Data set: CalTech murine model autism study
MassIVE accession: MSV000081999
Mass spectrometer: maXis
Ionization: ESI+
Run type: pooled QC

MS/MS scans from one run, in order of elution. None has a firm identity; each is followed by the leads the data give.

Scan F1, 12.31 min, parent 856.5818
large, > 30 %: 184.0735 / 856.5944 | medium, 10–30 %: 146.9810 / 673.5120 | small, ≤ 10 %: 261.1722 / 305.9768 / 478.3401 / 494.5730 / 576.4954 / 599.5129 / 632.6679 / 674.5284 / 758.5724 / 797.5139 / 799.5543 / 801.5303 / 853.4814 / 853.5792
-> Ion formula probably C48H84NNaO8P+. Class: Glycerophospholipids. Another ion of the same compound would help confirm this.
Peak assignments: 478.3401 C26H50NNaO3P+; 305.9768 C10H6NNaO7P+; 146.9810 C2H5NaO4P+

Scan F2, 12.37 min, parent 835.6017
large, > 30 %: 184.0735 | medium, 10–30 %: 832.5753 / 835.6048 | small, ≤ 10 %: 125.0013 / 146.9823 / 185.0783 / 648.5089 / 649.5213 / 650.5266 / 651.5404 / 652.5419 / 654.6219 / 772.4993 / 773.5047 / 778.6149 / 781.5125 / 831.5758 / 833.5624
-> A weak lead: PC 40:6, C48H84NO8P, [M+H]+. The selected precursor is its M+1 isotope peak.

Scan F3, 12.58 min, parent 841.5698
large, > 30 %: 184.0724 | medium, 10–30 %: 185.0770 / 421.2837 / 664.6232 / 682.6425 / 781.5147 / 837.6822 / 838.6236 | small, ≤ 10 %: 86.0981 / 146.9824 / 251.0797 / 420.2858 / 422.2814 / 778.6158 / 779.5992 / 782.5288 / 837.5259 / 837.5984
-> Ion formula probably C45H82N2O10P+.
Peak assignments: 782.5288 C43H77NO9P+ (loss of C2H5NO); 781.5147 C42H74N2O9P+ (loss of C3H8O); 664.6232 C42H82NO4+; 420.2858 C21H43NO5P+; 251.0797 C8H16N2O5P+; 184.0724 C5H15NO4P+
Possible structures for C45H78NO10P [M+NH4]+ (probability): CCCCCC(=O)OCC(COP(=O)([O-])OCC[N+](C)(C)C)OC(=O)CCC(=O)OC1CCC2(C)C(=CCC3C2CCC2(C)C(C(C)CCCC(C)C)CCC32)C1 0.09; CCCCCC(=O)OC(COC(=O)CCC(=O)OC1CCC2(C)C(=CCC3C2CCC2(C)C(C(C)CCCC(C)C)CCC32)C1)COP(=O)([O-])OCC[N+](C)(C)C 0.07; not listed 0.84

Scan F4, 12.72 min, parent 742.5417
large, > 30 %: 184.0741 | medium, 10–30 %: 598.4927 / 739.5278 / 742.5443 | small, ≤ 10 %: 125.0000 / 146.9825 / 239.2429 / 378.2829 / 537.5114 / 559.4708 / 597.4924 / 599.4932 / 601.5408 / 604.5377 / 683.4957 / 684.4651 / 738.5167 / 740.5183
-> C41H77NO8P+; most likely C41H76NO8P as [M+H]+. No structure assigned. This scan alone may not settle the call.
Peak assignments: 742.5443 C41H77NO8P+ (precursor); 598.4927 C35H69NO4P+; 559.4708 C36H63O4+; 184.0741 C5H15NO4P+

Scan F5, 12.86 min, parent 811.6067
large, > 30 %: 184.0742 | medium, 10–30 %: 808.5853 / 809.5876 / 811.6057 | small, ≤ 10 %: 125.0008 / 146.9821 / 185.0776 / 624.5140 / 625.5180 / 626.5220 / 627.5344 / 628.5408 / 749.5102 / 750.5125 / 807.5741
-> Likely the lipid PC 38:4 (C46H84NO8P, [M+H]+). The selected precursor is its M+1 isotope peak.

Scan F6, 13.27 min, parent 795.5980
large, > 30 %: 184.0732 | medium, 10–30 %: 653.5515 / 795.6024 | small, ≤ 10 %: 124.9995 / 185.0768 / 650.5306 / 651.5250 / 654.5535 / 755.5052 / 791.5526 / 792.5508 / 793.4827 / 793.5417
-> A weak lead: SM 40:5;O3, C45H83N2O7P, [M+H]+.
Peak assignments: 795.6024 C45H84N2O7P+ (precursor); 184.0732 C5H15NO4P+

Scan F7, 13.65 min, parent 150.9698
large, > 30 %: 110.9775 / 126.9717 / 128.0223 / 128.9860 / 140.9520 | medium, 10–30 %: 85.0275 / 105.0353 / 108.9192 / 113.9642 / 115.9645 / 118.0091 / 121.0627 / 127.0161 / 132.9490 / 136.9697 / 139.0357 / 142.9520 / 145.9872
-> Reads as inorganic or metal-containing ion.

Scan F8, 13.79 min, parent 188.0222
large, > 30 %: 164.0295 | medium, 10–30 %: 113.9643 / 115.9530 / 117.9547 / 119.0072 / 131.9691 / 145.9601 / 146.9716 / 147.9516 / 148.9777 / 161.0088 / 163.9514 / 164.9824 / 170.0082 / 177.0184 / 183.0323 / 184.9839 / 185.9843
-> Reads as inorganic or metal-containing ion.

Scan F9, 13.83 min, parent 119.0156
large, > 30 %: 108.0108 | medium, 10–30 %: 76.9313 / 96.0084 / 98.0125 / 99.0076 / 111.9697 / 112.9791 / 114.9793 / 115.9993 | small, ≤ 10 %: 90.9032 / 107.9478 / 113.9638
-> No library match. No formula scored well.

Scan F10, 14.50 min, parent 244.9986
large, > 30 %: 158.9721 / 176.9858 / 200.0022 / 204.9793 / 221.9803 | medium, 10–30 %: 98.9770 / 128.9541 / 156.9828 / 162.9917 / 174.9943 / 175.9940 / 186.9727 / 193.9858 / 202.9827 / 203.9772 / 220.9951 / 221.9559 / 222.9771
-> Reads as inorganic or metal-containing ion.

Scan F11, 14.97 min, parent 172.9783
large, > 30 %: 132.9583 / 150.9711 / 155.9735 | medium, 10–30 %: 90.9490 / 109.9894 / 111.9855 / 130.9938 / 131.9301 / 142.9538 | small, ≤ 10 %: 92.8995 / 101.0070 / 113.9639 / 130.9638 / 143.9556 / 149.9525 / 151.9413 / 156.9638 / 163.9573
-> Reads as inorganic or metal-containing ion.

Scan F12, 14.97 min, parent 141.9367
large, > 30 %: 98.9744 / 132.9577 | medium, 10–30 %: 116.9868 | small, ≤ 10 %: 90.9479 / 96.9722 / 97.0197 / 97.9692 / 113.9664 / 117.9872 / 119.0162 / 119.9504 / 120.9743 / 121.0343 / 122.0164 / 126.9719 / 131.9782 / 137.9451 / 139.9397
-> Reads as inorganic or metal-containing ion.

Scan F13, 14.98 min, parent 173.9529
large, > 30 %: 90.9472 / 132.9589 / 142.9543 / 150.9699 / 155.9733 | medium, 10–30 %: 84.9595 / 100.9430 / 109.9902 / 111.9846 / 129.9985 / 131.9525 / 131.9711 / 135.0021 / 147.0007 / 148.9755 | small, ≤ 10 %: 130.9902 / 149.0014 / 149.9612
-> Reads as inorganic or metal-containing ion.

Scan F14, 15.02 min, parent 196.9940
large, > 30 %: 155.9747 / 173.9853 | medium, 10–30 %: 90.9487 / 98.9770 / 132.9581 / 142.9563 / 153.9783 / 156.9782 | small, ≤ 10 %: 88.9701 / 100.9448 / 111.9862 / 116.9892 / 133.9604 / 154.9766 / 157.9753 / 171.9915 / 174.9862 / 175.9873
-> Reads as inorganic or metal-containing ion.

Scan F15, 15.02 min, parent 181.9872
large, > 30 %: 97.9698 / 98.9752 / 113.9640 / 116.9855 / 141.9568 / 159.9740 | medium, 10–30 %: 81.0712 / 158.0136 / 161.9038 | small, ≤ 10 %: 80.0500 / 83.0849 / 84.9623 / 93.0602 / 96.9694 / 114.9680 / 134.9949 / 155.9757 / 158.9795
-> Reads as inorganic or metal-containing ion.

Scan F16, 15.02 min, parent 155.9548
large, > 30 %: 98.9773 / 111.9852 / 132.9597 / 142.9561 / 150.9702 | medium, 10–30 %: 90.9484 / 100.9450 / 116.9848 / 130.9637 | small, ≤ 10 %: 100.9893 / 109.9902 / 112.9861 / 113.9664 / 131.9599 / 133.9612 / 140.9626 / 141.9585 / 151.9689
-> Ion formula probably C3H3NNaOS2+. Much of the strong signal is not assigned to this ion.
